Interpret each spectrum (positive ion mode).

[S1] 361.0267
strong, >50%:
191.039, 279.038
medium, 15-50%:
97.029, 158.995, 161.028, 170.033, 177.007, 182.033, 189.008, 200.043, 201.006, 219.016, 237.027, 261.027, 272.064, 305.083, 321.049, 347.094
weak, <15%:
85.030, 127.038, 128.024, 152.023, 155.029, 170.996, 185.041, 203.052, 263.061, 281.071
Likely calcium adduct ion: CaC15H14N2O4Cl+. Estimated probability 0.60. Observed at 13 s.

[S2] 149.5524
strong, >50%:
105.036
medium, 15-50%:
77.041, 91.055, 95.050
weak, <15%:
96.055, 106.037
No confident formula. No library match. Observed at 103 s.

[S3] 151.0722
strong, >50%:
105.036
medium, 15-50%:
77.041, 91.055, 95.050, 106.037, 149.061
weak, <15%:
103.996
No confident formula. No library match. Observed at 107 s.

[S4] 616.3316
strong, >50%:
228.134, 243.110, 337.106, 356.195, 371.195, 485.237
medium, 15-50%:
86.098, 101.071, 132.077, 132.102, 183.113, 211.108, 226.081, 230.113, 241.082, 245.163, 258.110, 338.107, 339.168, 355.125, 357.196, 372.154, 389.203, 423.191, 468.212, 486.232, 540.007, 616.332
Fragments with one fitting formula: 101.071 C4H9N2O+. No confident formula. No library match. Observed at 161 s.

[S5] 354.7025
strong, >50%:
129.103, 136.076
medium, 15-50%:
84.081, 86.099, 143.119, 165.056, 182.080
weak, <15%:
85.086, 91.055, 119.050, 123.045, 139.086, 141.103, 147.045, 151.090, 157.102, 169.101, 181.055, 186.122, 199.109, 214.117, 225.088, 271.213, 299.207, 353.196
Fragments with one fitting formula: 143.119 C7H15N2O+, 141.103 C7H13N2O+, 123.045 C7H7O2+, 91.055 C7H7+, 84.081 C5H10N+. Possible markers: 84.081 (lysine or pipecolate immonium). No confident formula. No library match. Observed at 172 s.

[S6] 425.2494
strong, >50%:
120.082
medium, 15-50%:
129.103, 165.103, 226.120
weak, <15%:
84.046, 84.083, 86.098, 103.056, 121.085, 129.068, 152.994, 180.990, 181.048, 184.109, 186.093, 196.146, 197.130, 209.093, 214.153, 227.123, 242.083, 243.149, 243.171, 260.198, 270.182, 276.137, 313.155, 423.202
Fragments with one fitting formula: 120.082 C8H10N+, 86.098 C5H12N+. Possible markers: 120.082 (phenylalanine immonium). No confident formula. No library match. Observed at 194 s.

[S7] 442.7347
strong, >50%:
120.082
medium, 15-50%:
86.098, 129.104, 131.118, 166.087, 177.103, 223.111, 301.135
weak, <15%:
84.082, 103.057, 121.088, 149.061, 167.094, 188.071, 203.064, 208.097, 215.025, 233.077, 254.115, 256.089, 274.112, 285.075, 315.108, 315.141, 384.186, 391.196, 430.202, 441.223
Fragments with one fitting formula: 129.104 C6H13N2O+, 120.082 C8H10N+, 84.082 C5H10N+. Possible markers: 120.082 (phenylalanine immonium). No confident formula. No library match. Observed at 201 s.

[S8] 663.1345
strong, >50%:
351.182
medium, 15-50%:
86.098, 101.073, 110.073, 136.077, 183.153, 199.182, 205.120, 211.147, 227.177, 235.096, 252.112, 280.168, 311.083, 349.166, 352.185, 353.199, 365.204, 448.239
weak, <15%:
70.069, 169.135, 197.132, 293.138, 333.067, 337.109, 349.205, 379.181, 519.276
Fragments with one fitting formula: 169.135 C9H17N2O+, 136.077 C8H10NO+. Possible markers: 136.077 (tyrosine immonium). No confident formula. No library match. Observed at 231 s.

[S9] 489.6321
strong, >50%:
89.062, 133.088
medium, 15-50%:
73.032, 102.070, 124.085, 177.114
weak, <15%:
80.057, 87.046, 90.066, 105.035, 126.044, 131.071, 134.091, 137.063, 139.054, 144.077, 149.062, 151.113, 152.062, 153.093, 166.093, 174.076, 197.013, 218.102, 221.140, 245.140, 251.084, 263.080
Fragments with one fitting formula: 151.113 C10H15O+, 131.071 C6H11O3+. No confident formula. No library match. Observed at 255 s.

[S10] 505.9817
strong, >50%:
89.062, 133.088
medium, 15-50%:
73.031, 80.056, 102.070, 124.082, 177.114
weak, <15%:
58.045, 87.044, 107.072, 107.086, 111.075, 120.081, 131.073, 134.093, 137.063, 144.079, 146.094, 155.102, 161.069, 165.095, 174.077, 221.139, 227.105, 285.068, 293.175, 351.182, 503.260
Fragments with one fitting formula: 120.081 C8H10N+, 107.086 C8H11+, 87.044 C4H7O2+. No confident formula. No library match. Observed at 258 s.

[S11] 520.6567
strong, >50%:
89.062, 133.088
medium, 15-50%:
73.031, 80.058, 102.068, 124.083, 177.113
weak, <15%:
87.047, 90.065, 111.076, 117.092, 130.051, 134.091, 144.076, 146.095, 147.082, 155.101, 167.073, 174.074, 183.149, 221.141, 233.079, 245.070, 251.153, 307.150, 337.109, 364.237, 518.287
Fragments with one fitting formula: 144.076 C5H10N3O2+, 130.051 C5H8NO3+. No confident formula. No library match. Observed at 260 s.

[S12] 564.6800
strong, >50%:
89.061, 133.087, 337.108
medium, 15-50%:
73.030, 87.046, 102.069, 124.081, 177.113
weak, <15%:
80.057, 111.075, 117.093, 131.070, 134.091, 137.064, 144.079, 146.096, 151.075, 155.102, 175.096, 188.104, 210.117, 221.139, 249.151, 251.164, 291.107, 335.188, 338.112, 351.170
Fragments with one fitting formula: 133.087 C6H13O3+, 89.061 C4H9O2+. Possible markers: 133.087 (polyethylene glycol unit), 89.061 (polyethylene glycol unit). No confident formula. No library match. Observed at 264 s.

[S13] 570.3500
strong, >50%:
89.061, 133.086 [C6H13O3+]
medium, 15-50%:
102.069, 144.079, 177.113 [C8H17O4+], 273.101 [C15H15NO4+•], 291.112 [C15H17NO5+•], 337.108, 365.139
weak, <15%:
73.031, 80.057, 87.048, 124.081, 134.091, 146.095, 163.075 [C10H11O2+], 166.089, 181.049 [C9H9O4+], 188.105, 221.140 [C10H21O5+], 255.094, 261.107, 389.095, 393.215 [C18H33O9+], 481.264 [C22H41O11+ loss of C4H11NO], 567.322, 567.389, 568.333
Best ion formula, uncertain: C26H52NO12+. Estimated probability 0.57. Observed at 264 s.

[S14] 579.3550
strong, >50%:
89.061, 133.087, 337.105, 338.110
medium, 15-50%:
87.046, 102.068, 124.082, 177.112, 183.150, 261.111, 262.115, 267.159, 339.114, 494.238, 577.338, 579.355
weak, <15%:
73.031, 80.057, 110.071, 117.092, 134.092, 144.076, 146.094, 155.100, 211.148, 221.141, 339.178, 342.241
Fragments with one fitting formula: 144.076 C5H10N3O2+, 133.087 C6H13O3+. Possible markers: 133.087 (polyethylene glycol unit). No confident formula. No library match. Observed at 265 s.

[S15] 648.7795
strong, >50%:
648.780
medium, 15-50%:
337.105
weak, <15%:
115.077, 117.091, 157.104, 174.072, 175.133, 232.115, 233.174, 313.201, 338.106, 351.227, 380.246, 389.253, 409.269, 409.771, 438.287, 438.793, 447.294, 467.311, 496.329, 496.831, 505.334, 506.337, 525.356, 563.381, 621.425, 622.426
Fragments with one fitting formula: 115.077 C6H11O2+. No confident formula. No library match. Observed at 655 s.

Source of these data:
Sample origin: Homo sapiens
MS platform: maXis
Preparation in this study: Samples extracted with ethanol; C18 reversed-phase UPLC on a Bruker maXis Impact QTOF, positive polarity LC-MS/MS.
Method: C18 RP-UPLC maXis Impact positive mode
Clinical group: healthy late preterm infant
Material: oral cavity swab
Accession: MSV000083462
